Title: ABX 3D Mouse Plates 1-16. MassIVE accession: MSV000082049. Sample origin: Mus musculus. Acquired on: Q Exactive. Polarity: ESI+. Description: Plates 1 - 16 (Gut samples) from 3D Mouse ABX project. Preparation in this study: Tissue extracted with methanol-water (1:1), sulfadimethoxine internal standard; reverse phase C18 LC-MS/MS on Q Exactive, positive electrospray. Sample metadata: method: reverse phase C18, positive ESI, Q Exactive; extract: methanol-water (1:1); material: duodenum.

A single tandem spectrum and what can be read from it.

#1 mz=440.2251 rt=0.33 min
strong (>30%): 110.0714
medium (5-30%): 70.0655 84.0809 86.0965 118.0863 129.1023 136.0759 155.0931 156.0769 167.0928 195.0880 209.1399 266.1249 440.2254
C18H30N7O6+; most likely C18H29N7O6 as [M+H]+. No structure assigned. A better scan would help confirm this.
Possible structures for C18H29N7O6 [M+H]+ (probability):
  0.20 CC(C)C(NC(=O)CNC(=O)C(CCC(N)=O)NC(=O)C(N)Cc1cnc[nH]1)C(=O)O (in silico)
  0.80 something else
Assigned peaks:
  440.2254 precursor
  266.1249 C11H16N5O3+
  209.1399 C10H17N4O+
  195.0880 C8H11N4O2+
  167.0928 C7H11N4O+
  156.0769 C6H10N3O2+
  155.0931 C6H11N4O+
  136.0759 C8H10NO+
  118.0863 C5H12NO2+
  110.0714 C5H8N3+
  86.0965 C5H12N+
  84.0809 C5H10N+
  70.0655 C4H8N+
